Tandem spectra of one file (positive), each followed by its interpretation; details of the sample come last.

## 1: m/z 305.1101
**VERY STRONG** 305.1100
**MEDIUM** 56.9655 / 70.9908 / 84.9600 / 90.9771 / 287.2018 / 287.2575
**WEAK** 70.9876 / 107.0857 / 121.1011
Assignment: Fragments with one fitting formula: 121.1011 C9H13+, 107.0857 C8H11+. Eluted at 4.7 min.

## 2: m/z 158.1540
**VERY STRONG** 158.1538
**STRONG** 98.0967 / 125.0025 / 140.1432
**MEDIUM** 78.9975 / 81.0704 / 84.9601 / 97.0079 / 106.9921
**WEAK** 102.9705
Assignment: C9H20NO+; most likely C9H19NO as [M+H]+. No structure assigned. Eluted at 0.3 min.

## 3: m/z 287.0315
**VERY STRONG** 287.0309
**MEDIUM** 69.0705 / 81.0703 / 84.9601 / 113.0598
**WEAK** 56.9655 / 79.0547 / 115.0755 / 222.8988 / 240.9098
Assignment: Fragments with one fitting formula: 113.0598 C6H9O2+, 81.0703 C6H9+, 79.0547 C6H7+, 69.0705 C5H9+. Eluted at 4.4 min.

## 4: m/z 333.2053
**VERY STRONG** 333.2049 [C20H29O4+ precursor]
**STRONG** 269.1895 [C19H25O+ loss of CH2O2 + H2O] / 287.1997 [C19H27O2+ loss of CH2O2]
**MEDIUM** 93.0700 [C7H9+] / 105.0697 [C8H9+] / 107.0856 [C8H11+] / 119.0857 [C9H11+] / 229.1580 [C16H21O+] / 275.1644 [C17H23O3+ loss of C3H6O] / 315.1943
Assignment: C20H29O4+; most likely C20H28O4 as [M+H]+. No structure assigned. Eluted at 4.7 min.

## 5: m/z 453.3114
**VERY STRONG** 193.0607 [C9H9N2O3+] / 249.1228 [C13H17N2O3+]
**STRONG** 453.3088 [C28H41N2O3+ precursor]
**MEDIUM** 165.0656 [C8H9N2O2+] / 181.0604 [C8H9N2O3+]
**WEAK** 93.0702 / 95.0859 / 107.0858 / 119.0856 / 435.3238
Assignment: Ion formula probably C28H41N2O3+. Eluted at 7.3 min.

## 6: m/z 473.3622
**VERY STRONG** 269.0911
**STRONG** 107.0856 [C8H11+] / 121.1010 [C9H13+] / 149.1323 [C11H17+] / 251.1638 [C15H23O3+] / 455.3523 [C30H47O3+ loss of H2O]
**MEDIUM** 93.0701 [C7H9+] / 95.0858 [C7H11+] / 109.1015 [C8H13+] / 195.1010 [C11H15O3+]
Assignment: C30H49O4+; most likely C30H48O4 as [M+H]+. No structure assigned. Eluted at 7.1 min.

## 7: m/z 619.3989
**VERY STRONG** 147.0439 [C9H7O2+]
**STRONG** 165.0545 [C9H9O3+] / 437.3409 [C30H45O2+]
**MEDIUM** 95.0858 [C7H11+] / 107.0857 [C8H11+] / 119.0493 [C8H7O+] / 119.0856 [C9H11+] / 121.1013 [C9H13+] / 189.1637 [C14H21+] / 203.1793 [C15H23+]
Assignment: [M+H]+ of C39H54O6; a weak lead is 3-O-cis-Coumaroylmaslinic acid, CC1(C)CCC2(C(=O)O)CCC3(C)C(=CCC4C5(C)CC(O)C(OC(=O)C=Cc6ccc(O)cc6)C(C)(C)C5CCC43C)C2C1 or something close to it. Likely class: Prenol lipids. Eluted at 7.5 min.
Structure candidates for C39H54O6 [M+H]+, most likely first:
3-O-cis-Coumaroylmaslinic acid, CC1(C)CCC2(C(=O)O)CCC3(C)C(=CCC4C5(C)CC(O)C(OC(=O)C=Cc6ccc(O)cc6)C(C)(C)C5CCC43C)C2C1 (12%)
CC1CCC2(C(=O)O)CCC3(C)C(=CCC4C5(C)CC(O)C(OC(=O)C=Cc6ccc(O)cc6)C(C)(C)C5CCC43C)C2C1C (7%)
coumaroylhederagenin, CC1(C)CCC2(C(=O)O)CCC3(C)C(=CCC4C5(C)CCC(O)C(C)(COC(=O)C=Cc6ccc(O)cc6)C5CCC43C)C2C1 (3%)
something else (78%)

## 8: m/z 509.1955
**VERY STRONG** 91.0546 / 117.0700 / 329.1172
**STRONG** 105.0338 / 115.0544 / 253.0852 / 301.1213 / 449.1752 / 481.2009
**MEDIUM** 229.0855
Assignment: Neutral losses: CO to 481.2009, C2H4O2 to 449.1752. Formula candidates: C32H29O6+ 0.63; C24H33N2O8S+ 0.12. If C32H29O6+: fragments: 481.2009 C31H29O5+, 449.1752 C30H25O4+, 329.1172 C22H17O3+, 301.1213 C21H17O2+, 253.0852 C16H13O3+, 229.0855 C14H13O3+, 117.0700 C9H9+, 115.0544 C9H7+, 105.0338 C7H5O+, 91.0546 C7H7+. Eluted at 7.0 min.

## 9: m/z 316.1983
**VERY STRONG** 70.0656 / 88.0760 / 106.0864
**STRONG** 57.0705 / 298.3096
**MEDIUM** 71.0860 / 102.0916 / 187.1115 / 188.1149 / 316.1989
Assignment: Fragments with one fitting formula: 106.0864 C4H12NO2+, 102.0916 C5H12NO+, 88.0760 C4H10NO+, 71.0860 C5H11+, 70.0656 C4H8N+, 57.0705 C4H9+. Often a marker: 70.0656 (proline immonium); isomers are possible. Eluted at 6.2 min.

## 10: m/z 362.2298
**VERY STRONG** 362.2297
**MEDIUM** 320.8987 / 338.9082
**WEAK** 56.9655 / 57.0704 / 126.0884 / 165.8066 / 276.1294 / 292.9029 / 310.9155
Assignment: Fragments with one fitting formula: 57.0704 C4H9+. Eluted at 7.1 min.

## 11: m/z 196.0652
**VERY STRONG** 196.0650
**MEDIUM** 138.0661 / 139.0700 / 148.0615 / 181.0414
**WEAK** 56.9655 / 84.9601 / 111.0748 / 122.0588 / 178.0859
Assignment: Neutral losses: CH4S to 148.0615. Eluted at 0.5 min.

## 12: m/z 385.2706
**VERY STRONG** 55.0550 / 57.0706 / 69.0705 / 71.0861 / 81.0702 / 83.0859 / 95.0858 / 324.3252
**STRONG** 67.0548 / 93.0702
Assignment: Fragments with one fitting formula: 95.0858 C7H11+, 93.0702 C7H9+, 83.0859 C6H11+, 81.0702 C6H9+, 71.0861 C5H11+, 69.0705 C5H9+, 67.0548 C5H7+, 57.0706 C4H9+, 55.0550 C4H7+. Eluted at 7.2 min.

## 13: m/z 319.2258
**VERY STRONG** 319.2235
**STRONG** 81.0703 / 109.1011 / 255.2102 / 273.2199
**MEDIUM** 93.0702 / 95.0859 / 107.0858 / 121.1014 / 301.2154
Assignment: Neutral losses: H2O to 301.2154, CH2O2 to 273.2199, CH2O2 + H2O to 255.2102. Fragments with one fitting formula: 121.1014 C9H13+, 109.1011 C8H13+, 107.0858 C8H11+, 95.0859 C7H11+, 93.0702 C7H9+, 81.0703 C6H9+. Eluted at 6.5 min.

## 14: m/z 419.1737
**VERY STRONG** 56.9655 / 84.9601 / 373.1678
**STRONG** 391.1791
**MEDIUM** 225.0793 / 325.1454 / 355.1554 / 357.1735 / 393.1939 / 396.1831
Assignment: Neutral losses: CO to 391.1791, CH2O2 to 373.1678. Eluted at 6.4 min.

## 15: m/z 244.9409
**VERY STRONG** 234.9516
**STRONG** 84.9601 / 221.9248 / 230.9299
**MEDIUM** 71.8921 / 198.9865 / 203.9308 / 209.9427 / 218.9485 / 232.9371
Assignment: Likely inorganic or metal-containing ion. Eluted at 2.1 min.

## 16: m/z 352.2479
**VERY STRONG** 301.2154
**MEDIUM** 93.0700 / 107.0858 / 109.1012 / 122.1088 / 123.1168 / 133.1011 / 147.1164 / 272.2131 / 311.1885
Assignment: Ion formula probably C20H34NO4+. Eluted at 6.4 min.

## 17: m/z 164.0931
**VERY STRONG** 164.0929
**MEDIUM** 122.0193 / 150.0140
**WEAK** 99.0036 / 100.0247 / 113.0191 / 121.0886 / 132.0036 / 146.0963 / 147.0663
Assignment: C7H10N5+; most likely C7H9N5 as [M+H]+. No structure assigned. Eluted at 0.3 min.

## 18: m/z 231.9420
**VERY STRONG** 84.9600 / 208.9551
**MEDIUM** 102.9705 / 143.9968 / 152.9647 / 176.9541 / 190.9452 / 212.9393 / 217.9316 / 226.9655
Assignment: Likely inorganic or metal-containing ion. Eluted at 2.4 min.

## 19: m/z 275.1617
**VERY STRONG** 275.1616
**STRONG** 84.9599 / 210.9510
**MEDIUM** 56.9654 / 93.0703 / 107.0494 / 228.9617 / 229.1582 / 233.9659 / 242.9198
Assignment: Fragments with one fitting formula: 107.0494 C7H7O+, 93.0703 C7H9+. Eluted at 4.5 min.

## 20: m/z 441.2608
**VERY STRONG** 441.2598 [C25H38NaO5+ precursor]
**MEDIUM** 71.0826 / 95.0858 [C7H11+] / 105.0702 [C8H9+] / 107.0857 [C8H11+] / 109.1014 [C8H13+] / 119.0856 [C9H11+] / 123.0806 [C8H11O+] / 167.0333 [C8H7O4+] / 187.1483 [C14H19+]
Assignment: C25H38NaO5+; most likely C25H38O5 as [M+Na]+. No structure assigned. This scan alone may not settle the call. Eluted at 7.1 min.
Structure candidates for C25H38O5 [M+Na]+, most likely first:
CC=C(C)C(=O)OC1C=C(C)CCC=C(C)CC(OC(=O)C(C)=CC)C1C(C)(C)O (13%)
C=C(C)C1CC2(C)C(C)CC(OC(=O)C(C)=CC)CC2C(OC(=O)C(C)=CC)C1O (6%)
something else (81%)

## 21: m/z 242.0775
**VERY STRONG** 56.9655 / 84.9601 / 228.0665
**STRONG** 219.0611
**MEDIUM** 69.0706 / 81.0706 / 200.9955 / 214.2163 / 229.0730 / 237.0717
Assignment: Fragments with one fitting formula: 81.0706 C6H9+. Eluted at 6.1 min.

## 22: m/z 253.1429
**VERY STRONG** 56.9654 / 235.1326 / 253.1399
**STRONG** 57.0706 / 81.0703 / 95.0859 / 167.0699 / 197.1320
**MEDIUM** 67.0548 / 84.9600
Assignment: Neutral losses: H2O to 235.1326. Fragments with one fitting formula: 95.0859 C7H11+, 81.0703 C6H9+, 67.0548 C5H7+, 57.0706 C4H9+. Eluted at 6.2 min.

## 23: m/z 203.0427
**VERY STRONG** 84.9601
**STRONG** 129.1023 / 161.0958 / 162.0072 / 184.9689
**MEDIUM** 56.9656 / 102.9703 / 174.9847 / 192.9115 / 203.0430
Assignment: Likely inorganic or metal-containing ion. Eluted at 0.5 min.

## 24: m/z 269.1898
**VERY STRONG** 269.1895 [C19H25O+ precursor]
**MEDIUM** 69.0705 [C5H9+] / 91.0547 [C7H7+] / 93.0703 [C7H9+] / 97.0651 [C6H9O+] / 111.0803 [C7H11O+] / 173.1326 [C13H17+ loss of C6H8O] / 185.1323 [C14H17+ loss of C5H8O] / 239.1429 [C17H19O+ loss of C2H6] / 254.1663 [C18H22O+•]
Assignment: Ion formula probably C19H25O+. Eluted at 7.0 min.

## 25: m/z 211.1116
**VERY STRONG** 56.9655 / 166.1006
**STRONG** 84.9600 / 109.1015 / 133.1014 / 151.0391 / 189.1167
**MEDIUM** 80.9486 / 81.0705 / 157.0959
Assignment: Fragments with one fitting formula: 133.1014 C10H13+, 109.1015 C8H13+, 81.0705 C6H9+. Eluted at 7.2 min.

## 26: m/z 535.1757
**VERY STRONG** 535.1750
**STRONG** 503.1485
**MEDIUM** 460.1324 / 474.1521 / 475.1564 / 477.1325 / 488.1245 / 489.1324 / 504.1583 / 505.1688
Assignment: Neutral losses: C2H4O2 to 475.1564. Formula candidates: C33H27O7+ 0.49. Eluted at 5.2 min.

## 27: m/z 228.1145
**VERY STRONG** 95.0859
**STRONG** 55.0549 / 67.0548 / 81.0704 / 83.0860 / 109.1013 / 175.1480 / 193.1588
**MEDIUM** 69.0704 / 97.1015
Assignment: Fragments with one fitting formula: 109.1013 C8H13+, 97.1015 C7H13+, 95.0859 C7H11+, 83.0860 C6H11+, 81.0704 C6H9+, 69.0704 C5H9+, 67.0548 C5H7+, 55.0549 C4H7+. Eluted at 4.9 min.

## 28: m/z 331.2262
**VERY STRONG** 331.2286 [C21H31O3+ precursor]
**MEDIUM** 56.9655 / 81.0704 [C6H9+] / 93.0703 [C7H9+] / 95.0859 [C7H11+] / 109.1016 [C8H13+] / 149.0959 [C10H13O+] / 161.1328 [C12H17+] / 253.1946 [C19H25+ loss of C2H6O3] / 271.2047
Assignment: C21H31O3+; most likely C21H30O3 as [M+H]+. No structure assigned. Eluted at 6.9 min.
Structure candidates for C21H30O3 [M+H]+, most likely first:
C=C1CC23CCC4C(C)(C(=O)OC)CCCC4(C)C2CC1C(=O)C3 (23%)
C=C1C(=O)C23CCC1CC2C1(C)CCCC(C)(C(=O)OC)C1CC3 (7%)
COC(=O)C1(C)CCCC2(C)C3CC4CCC3(C=C4C=O)CCC12 (7%)
COC(=O)C1(C)CCCC2(C)C1CCC13CC4OC=CC41CCC23 (5%)
something else (58%)

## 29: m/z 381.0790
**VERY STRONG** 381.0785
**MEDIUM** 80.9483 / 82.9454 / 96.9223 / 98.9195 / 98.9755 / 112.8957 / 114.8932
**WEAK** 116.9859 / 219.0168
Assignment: Likely inorganic or metal-containing ion. Eluted at 0.3 min.

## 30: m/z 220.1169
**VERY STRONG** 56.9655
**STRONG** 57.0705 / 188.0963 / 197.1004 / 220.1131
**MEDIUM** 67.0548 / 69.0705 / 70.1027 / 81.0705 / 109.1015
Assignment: Fragments with one fitting formula: 109.1015 C8H13+, 81.0705 C6H9+, 69.0705 C5H9+, 67.0548 C5H7+, 57.0705 C4H9+. Eluted at 6.6 min.

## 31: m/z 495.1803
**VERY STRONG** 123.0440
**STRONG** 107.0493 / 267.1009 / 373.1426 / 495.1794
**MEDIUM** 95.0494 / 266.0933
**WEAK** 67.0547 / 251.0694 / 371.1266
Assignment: Fragments with one fitting formula: 123.0440 C7H7O2+, 107.0493 C7H7O+, 95.0494 C6H7O+. Formula candidates: C23H31N2O8S+ 0.08. Eluted at 5.6 min.

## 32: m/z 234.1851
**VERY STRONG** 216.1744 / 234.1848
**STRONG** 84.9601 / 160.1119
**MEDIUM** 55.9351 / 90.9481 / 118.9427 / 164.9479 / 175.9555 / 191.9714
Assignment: C15H24NO+; most likely C15H23NO as [M+H]+. No structure assigned. Eluted at 0.6 min.

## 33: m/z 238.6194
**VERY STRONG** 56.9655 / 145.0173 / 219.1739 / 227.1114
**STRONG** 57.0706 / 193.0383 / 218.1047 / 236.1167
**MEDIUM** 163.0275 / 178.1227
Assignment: Unknown. Eluted at 5.4 min.

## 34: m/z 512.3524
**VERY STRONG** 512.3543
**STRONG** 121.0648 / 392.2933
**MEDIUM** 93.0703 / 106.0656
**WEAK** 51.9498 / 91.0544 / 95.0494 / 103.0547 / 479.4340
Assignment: Fragments with one fitting formula: 121.0648 C8H9O+, 106.0656 C7H8N+, 103.0547 C8H7+, 93.0703 C7H9+. Eluted at 5.6 min.

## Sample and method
MS platform: Q Exactive Plus
Setting: city: Ladera Ranch
Extract: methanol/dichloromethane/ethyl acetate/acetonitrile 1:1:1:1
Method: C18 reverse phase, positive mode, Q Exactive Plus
Material: backyard soil
State: CA
Title: Universtiy of Oklahoma USA soils 2019
Repository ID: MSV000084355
